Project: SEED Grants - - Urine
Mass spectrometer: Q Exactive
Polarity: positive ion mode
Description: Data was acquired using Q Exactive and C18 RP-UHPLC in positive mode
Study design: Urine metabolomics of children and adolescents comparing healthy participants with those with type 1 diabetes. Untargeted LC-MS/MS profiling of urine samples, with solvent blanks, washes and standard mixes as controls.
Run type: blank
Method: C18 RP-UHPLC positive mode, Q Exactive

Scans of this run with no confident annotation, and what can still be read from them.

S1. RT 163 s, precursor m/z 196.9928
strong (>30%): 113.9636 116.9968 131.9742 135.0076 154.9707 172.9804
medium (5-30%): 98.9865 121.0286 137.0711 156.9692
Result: No confident match or formula.

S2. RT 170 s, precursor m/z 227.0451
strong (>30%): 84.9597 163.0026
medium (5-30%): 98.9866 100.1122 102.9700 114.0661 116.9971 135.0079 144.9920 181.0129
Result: No annotation.

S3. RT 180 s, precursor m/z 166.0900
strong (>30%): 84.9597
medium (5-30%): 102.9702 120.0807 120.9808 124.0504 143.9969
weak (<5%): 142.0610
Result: Not annotated.

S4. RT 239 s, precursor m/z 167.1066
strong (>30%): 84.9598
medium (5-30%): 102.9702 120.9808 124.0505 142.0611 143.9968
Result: Tentative composition C10H15O2+. This ion alone may not settle the call. Some main peaks are unassigned, so the spectrum may be mixed.

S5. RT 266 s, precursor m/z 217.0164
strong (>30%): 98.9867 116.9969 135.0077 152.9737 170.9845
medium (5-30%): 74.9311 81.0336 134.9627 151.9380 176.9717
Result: Likely inorganic or metal-containing ion.

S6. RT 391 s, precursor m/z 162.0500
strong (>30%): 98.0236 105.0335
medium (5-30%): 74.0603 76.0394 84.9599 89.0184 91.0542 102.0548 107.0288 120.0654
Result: Low-mass fragments fit 91.0542 C7H7+, 76.0394 C2H6NO2+.

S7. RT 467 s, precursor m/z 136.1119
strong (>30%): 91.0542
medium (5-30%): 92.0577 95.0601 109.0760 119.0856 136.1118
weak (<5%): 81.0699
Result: Composition C9H14N+; not identified further. A better scan would help confirm this.
Peak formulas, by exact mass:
- 136.1118 = C9H14N+ (precursor)
- 119.0856 = C9H11+ loss of NH3
- 91.0542 = C7H7+ loss of C2H7N
- 81.0699 = C6H9+ loss of C3H5N

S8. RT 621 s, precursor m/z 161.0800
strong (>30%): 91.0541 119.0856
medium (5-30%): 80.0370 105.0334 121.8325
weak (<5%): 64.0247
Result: Not annotated.

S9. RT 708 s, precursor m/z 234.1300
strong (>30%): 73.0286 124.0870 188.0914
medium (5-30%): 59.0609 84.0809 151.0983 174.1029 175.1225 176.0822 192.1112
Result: Low-mass fragments fit 84.0809 C5H10N+.

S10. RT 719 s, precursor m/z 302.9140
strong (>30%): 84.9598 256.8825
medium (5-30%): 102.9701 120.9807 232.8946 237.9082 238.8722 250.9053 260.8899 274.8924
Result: Likely inorganic or metal-containing ion.

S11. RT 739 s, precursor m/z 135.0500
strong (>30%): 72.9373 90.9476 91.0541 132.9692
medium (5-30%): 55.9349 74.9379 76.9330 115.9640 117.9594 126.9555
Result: Unassigned.
